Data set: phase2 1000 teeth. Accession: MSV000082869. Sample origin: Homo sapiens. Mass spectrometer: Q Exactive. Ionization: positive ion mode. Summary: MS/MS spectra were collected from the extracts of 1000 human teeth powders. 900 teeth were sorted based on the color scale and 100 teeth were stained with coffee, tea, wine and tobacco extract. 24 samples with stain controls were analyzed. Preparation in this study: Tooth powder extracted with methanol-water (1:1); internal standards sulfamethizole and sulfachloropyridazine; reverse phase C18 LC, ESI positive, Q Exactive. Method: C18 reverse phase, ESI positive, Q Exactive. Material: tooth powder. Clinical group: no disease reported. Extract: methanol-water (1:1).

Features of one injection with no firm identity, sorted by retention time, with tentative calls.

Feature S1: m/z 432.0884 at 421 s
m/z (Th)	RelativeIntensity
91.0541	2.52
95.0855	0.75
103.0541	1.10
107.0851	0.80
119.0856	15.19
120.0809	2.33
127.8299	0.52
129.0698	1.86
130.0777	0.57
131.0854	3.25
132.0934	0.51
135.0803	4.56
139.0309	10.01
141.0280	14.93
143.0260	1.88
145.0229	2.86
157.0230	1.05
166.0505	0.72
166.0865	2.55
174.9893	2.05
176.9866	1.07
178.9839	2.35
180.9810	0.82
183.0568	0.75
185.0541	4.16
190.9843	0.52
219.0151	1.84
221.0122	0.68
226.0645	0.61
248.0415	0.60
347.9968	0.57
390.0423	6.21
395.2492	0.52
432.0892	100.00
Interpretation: Neutral losses: C3H6 to 390.0423. By mass alone: 131.0854 C10H11+, 129.0698 C10H9+, 120.0809 C8H10N+, 119.0856 C9H11+, 107.0851 C8H11+, 103.0541 C8H7+, 91.0541 C7H7+. Often a marker: 120.0809 (phenylalanine immonium), 91.0541 (benzyl or tropylium); isomers are possible. No confident formula. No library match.

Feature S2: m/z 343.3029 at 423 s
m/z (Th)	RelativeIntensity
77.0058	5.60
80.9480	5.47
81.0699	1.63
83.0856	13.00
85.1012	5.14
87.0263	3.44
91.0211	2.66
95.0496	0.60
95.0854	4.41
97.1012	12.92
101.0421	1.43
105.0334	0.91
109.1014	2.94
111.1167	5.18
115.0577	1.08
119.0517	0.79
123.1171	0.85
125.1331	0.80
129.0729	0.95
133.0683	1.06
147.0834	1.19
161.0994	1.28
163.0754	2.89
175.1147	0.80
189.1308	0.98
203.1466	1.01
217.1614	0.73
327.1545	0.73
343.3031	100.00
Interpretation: By mass alone: 125.1331 C9H17+, 123.1171 C9H15+, 111.1167 C8H15+, 109.1014 C8H13+, 97.1012 C7H13+, 95.0854 C7H11+, 85.1012 C6H13+, 83.0856 C6H11+, 81.0699 C6H9+. Ranked ion formulas (unconfirmed): C21H43OS+, score 0.25. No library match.

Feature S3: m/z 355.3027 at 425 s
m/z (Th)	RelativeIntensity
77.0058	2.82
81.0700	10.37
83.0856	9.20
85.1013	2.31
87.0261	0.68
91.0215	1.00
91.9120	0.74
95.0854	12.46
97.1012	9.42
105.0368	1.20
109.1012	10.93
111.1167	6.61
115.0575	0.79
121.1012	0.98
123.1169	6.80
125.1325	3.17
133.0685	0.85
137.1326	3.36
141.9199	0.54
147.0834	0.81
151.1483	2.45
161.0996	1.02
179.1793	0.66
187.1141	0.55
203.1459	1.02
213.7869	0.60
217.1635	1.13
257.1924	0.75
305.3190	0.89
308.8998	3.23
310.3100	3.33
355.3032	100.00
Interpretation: By mass alone: 151.1483 C11H19+, 137.1326 C10H17+, 125.1325 C9H17+, 123.1169 C9H15+, 121.1012 C9H13+, 111.1167 C8H15+, 109.1012 C8H13+, 97.1012 C7H13+, 95.0854 C7H11+, 85.1013 C6H13+, 83.0856 C6H11+, 81.0700 C6H9+. Ranked ion formulas (unconfirmed): C22H43OS+, score 0.30. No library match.

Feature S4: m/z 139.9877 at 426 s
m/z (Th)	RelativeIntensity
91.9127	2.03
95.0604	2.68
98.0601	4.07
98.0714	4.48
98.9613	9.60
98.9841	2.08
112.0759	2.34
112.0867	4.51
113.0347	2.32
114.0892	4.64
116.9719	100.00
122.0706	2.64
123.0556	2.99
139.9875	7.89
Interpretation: Reads as inorganic or metal-containing ion. This scan alone may not settle the call. Confidence 0.78.

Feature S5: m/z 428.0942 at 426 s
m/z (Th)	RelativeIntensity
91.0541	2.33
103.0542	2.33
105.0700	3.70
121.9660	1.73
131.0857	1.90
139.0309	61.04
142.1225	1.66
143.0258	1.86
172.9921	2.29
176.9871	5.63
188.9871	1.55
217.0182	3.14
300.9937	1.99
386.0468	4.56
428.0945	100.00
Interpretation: Ion formula probably C21H25Cl3NO2+. Confidence 0.51.
Annotated peaks: 105.0700 = C8H9+ | 139.0309 = C8H8Cl+ | 176.9871 = C7H7Cl2O+ | 217.0182 = C10H11Cl2O+ | 386.0468 = C18H19Cl3NO2+ | 428.0945 = C21H25Cl3NO2+ (precursor)

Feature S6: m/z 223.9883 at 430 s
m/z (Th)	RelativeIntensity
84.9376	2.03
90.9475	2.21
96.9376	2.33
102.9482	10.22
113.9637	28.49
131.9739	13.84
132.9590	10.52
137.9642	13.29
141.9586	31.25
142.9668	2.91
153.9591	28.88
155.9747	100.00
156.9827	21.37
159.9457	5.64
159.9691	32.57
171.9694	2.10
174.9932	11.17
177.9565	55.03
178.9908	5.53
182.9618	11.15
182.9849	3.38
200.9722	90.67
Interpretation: Reads as inorganic or metal-containing ion. Confidence 0.80.

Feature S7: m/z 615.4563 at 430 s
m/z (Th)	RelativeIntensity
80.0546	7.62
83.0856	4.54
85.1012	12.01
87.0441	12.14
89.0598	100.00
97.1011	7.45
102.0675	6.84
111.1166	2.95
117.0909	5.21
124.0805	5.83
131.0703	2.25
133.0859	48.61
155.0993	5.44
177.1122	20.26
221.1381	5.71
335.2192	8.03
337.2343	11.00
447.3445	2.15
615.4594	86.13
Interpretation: Ion formula probably C36H64NaO6+. This scan alone may not settle the call. Confidence 0.81.
Annotated peaks: 83.0856 = C6H11+ | 85.1012 = C6H13+ | 87.0441 = C4H7O2+ | 97.1011 = C7H13+ | 117.0909 = C6H13O2+ | 335.2192 = C18H32NaO4+ | 337.2343 = C18H34NaO4+ | 615.4594 = C36H64NaO6+ (precursor)

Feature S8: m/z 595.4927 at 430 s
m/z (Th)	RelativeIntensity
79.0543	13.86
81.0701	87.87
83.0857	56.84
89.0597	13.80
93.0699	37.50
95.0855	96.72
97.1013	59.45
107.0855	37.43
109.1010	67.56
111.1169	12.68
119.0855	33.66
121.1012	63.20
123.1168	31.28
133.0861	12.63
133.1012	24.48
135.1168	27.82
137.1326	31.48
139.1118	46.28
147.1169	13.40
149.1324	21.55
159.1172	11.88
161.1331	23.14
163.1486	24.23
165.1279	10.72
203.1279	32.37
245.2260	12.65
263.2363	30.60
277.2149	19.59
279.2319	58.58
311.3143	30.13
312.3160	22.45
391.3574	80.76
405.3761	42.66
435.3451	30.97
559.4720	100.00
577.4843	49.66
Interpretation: Likely formula C36H66O6 ([M+H]+, ion C36H67O6+). Confidence 0.80.
Annotated peaks: 79.0543 = C6H7+ | 81.0701 = C6H9+ | 83.0857 = C6H11+ | 93.0699 = C7H9+ | 95.0855 = C7H11+ | 97.1013 = C7H13+ | 107.0855 = C8H11+ | 109.1010 = C8H13+ | 111.1169 = C8H15+ | 119.0855 = C9H11+ | 121.1012 = C9H13+ | 123.1168 = C9H15+ | 133.1012 = C10H13+ | 135.1168 = C10H15+ | 137.1326 = C10H17+ | 139.1118 = C9H15O+ | 147.1169 = C11H15+ | 149.1324 = C11H17+ | 159.1172 = C12H15+ | 161.1331 = C12H17+ | 163.1486 = C12H19+ | 165.1279 = C11H17O+ | 203.1279 = C10H19O4+ | 245.2260 = C18H29+ | 263.2363 = C18H31O+ | 277.2149 = C18H29O2+ | 279.2319 = C18H31O2+ | 391.3574 = C26H47O2+ | 435.3451 = C27H47O4+ | 559.4720 = C36H63O4+ | 577.4843 = C36H65O5+

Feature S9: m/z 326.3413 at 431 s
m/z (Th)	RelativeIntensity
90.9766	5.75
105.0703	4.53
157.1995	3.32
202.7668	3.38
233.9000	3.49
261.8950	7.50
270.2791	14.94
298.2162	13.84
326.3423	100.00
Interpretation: The ion is C21H44NO+. This scan alone may not settle the call.

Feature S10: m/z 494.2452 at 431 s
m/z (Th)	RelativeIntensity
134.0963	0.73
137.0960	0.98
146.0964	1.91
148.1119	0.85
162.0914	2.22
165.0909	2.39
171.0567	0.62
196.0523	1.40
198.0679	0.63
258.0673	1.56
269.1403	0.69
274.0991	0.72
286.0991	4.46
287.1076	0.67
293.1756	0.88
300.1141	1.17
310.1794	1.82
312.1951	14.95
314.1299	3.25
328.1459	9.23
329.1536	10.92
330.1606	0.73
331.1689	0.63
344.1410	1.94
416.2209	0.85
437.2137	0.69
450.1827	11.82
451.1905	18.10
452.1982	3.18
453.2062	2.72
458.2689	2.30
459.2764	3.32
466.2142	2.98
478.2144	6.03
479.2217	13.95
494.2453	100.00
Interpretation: Neutral losses: C2H4 to 466.2142, HCl to 458.2689, C3H6 to 452.1982. By mass alone: 146.0964 C10H12N+. Ranked ion formulas (unconfirmed): C30H37ClNO3+, score 0.11. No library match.

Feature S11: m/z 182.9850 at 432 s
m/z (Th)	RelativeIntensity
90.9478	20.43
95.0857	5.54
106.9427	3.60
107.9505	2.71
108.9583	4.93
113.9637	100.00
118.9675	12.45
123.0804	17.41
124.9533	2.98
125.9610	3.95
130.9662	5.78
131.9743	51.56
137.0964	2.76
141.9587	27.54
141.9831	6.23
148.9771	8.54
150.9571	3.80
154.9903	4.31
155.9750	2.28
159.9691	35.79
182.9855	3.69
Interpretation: Reads as inorganic or metal-containing ion. Confidence 0.80.

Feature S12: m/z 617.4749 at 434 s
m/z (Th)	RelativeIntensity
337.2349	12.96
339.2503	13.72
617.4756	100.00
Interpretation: Ion formula probably C36H66NaO6+. Confidence 0.68.
Annotated peaks: 337.2349 = C18H34NaO4+ | 339.2503 = C18H36NaO4+ | 617.4756 = C36H66NaO6+ (precursor)

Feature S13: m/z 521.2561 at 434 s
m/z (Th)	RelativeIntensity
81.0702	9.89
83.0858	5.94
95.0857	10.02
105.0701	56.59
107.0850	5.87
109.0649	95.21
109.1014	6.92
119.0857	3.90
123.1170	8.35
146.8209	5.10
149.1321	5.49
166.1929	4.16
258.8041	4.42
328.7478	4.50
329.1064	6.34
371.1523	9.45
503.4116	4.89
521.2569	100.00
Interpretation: Ranked ion formulas (unconfirmed): C28H41O7S+, score 0.58. Top candidate: [M+H]+ of C28H40O7S. If C28H41O7S+: fragments: 371.1523 C18H27O6S+, 329.1064 C15H21O6S+, 149.1321 C11H17+, 123.1170 C9H15+, 119.0857 C9H11+, 109.1014 C8H13+, 109.0649 C7H9O+, 107.0850 C8H11+, 105.0701 C8H9+, 95.0857 C7H11+, 83.0858 C6H11+, 81.0702 C6H9+. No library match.

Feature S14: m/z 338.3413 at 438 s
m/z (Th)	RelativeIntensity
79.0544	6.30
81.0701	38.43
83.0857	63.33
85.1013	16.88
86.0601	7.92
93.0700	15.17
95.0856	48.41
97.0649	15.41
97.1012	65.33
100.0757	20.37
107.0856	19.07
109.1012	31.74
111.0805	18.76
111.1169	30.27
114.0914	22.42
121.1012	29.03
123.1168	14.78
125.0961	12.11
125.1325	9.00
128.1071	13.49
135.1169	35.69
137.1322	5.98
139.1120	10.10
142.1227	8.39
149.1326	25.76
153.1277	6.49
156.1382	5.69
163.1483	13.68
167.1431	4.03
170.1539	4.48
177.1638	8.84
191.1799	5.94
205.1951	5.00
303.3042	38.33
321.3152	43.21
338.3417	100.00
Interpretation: Likely formula C22H43NO ([M+H]+, ion C22H44NO+). Likely class: Fatty Acyls. Confidence 0.98.
Annotated peaks: 79.0544 = C6H7+ | 81.0701 = C6H9+ | 83.0857 = C6H11+ | 85.1013 = C6H13+ | 86.0601 = C4H8NO+ | 93.0700 = C7H9+ | 95.0856 = C7H11+ | 97.0649 = C6H9O+ | 97.1012 = C7H13+ | 100.0757 = C5H10NO+ | 107.0856 = C8H11+ | 109.1012 = C8H13+ | 111.0805 = C7H11O+ | 111.1169 = C8H15+ | 114.0914 = C6H12NO+ | 121.1012 = C9H13+ | 123.1168 = C9H15+ | 125.0961 = C8H13O+ | 125.1325 = C9H17+ | 128.1071 = C7H14NO+ | 135.1169 = C10H15+ | 137.1322 = C10H17+ | 139.1120 = C9H15O+ | 142.1227 = C8H16NO+ | 149.1326 = C11H17+ | 153.1277 = C10H17O+ | 156.1382 = C9H18NO+ | 163.1483 = C12H19+ | 167.1431 = C11H19O+ | 170.1539 = C10H20NO+ | 177.1638 = C13H21+ | 303.3042 = C22H39+ | 321.3152 = C22H41O+ | 338.3417 = C22H44NO+ (precursor)

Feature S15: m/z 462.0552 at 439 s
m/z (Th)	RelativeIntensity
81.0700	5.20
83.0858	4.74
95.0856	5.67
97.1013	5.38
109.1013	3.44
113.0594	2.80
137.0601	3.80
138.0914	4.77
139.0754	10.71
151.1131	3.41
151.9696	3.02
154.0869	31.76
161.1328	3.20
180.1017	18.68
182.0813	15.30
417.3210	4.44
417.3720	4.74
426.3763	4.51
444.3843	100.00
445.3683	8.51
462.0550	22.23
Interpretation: By mass alone: 154.0869 C8H12NO2+, 97.1013 C7H13+, 95.0856 C7H11+, 81.0700 C6H9+. No confident formula. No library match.
